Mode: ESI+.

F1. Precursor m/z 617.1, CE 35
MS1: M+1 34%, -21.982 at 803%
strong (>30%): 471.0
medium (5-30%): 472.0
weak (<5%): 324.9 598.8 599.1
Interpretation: Composition C27H30NaO15+; not identified further. This ion alone may not settle the call. Retention 2069 s.

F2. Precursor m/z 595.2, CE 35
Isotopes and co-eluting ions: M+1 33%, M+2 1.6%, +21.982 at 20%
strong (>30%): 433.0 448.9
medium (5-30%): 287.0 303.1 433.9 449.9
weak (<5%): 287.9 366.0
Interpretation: Composition C27H31O15+; not identified further. A better scan would help confirm this. Retention 2070 s.

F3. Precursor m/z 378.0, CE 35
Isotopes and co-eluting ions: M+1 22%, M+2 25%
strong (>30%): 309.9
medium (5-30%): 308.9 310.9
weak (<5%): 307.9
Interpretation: Best ion formula, uncertain: C15H17Cl3N3O2+. What was isolated is the M+2 isotope of that ion. Retention 2073 s.

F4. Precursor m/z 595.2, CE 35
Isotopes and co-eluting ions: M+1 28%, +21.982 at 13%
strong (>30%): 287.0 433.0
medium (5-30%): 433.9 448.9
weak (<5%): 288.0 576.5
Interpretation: Composition C27H31O15+; not identified further. A better scan would help confirm this. Retention 2076 s.

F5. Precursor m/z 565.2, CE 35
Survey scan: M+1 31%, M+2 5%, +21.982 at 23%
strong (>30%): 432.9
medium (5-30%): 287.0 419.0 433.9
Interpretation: Composition C26H29O14+; not identified further. A better scan would help confirm this. Retention 2079 s.

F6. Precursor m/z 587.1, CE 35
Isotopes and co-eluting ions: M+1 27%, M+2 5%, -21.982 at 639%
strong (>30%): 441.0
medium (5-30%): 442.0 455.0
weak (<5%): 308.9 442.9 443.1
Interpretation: Composition C26H28NaO14+; not identified further. This ion alone may not settle the call. Retention 2081 s.

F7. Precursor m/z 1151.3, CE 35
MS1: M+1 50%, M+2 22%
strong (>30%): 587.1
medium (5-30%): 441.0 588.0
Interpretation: Best ion formula, uncertain: C52H56NaO28+. This ion alone may not settle the call. Retention 2082 s.

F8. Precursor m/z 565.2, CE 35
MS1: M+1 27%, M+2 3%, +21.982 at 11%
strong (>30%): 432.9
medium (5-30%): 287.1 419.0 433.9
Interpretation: Best ion formula, uncertain: C26H29O14+. A better scan would help confirm this. Retention 2091 s.

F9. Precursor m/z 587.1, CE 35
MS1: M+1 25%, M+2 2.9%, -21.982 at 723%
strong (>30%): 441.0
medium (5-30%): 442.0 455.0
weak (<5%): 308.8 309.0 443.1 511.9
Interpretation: Best ion formula, uncertain: C26H28NaO14+. This ion alone may not settle the call. Retention 2093 s.

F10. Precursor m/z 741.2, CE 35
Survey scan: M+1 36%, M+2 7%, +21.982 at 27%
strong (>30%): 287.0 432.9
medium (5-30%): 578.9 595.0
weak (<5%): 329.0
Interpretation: Composition C33H41O19+; not identified further. A better scan would help confirm this. Retention 2107 s.

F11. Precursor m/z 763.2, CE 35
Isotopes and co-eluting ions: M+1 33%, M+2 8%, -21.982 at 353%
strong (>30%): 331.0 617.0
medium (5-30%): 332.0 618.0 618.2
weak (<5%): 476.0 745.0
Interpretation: Composition C33H40NaO19+; not identified further. This ion alone may not settle the call. Retention 2115 s.

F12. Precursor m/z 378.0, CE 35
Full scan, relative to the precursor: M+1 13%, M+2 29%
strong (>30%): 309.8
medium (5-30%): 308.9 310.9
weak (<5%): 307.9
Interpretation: Best ion formula, uncertain: C15H17Cl3N3O2+. What was isolated is the M+2 isotope of that ion. Retention 2129 s.

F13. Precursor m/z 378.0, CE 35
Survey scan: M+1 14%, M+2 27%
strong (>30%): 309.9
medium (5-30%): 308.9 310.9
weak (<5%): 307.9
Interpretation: Composition C15H17Cl3N3O2+; not identified further. What was isolated is the M+2 isotope of that ion. Retention 2135 s.

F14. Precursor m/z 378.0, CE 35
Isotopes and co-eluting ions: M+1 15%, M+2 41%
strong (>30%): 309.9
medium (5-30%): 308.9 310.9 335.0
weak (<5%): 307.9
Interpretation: Composition C15H17Cl3N3O2+; not identified further. What was isolated is the M+2 isotope of that ion. Retention 2142 s.

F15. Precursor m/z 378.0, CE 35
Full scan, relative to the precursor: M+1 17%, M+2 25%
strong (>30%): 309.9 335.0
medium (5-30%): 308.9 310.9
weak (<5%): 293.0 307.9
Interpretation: Best ion formula, uncertain: C15H17Cl3N3O2+. What was isolated is the M+2 isotope of that ion. Retention 2147 s.

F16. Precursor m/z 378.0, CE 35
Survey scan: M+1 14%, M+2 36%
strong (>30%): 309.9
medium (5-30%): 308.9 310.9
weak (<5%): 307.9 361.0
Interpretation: Best ion formula, uncertain: C15H17Cl3N3O2+. What was isolated is the M+2 isotope of that ion. Retention 2160 s.

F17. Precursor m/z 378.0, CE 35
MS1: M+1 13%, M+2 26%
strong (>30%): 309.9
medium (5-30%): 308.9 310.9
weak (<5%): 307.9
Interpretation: Best ion formula, uncertain: C15H17Cl3N3O2+. What was isolated is the M+2 isotope of that ion. Retention 2172 s.

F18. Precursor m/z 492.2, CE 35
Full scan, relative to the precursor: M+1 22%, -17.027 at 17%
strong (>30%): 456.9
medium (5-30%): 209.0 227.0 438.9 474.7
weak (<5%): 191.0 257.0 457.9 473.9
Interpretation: Best ion formula, uncertain: C22H38NO11+. The call may need more than this one scan. Retention 2175 s.

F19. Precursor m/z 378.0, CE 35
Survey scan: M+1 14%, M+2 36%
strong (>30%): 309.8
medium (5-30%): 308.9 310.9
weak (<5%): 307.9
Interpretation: Best ion formula, uncertain: C15H17Cl3N3O2+. What was isolated is the M+2 isotope of that ion. Retention 2178 s.

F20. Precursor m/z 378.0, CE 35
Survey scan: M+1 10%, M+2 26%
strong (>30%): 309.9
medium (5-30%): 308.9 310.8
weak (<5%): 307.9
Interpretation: Best ion formula, uncertain: C15H17Cl3N3O2+. What was isolated is the M+2 isotope of that ion. Retention 2184 s.

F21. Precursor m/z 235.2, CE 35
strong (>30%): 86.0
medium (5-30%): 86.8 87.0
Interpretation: Best ion formula, uncertain: C14H23N2O+. The call may need more than this one scan. Retention 2186 s.

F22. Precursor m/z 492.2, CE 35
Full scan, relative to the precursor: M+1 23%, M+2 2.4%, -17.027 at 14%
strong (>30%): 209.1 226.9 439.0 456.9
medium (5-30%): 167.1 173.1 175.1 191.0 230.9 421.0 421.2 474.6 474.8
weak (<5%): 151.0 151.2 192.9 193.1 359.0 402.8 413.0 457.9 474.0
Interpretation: Best ion formula, uncertain: C22H38NO11+. The call may need more than this one scan. Retention 2187 s.

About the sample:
Species named by the depositors: Lotus japonicus
Instrument: LTQ-FT (Thermo Fisher Scientific)
Sample: tissue: leaf; organism: Lotus japonicus; ecotype: MG-20
Study: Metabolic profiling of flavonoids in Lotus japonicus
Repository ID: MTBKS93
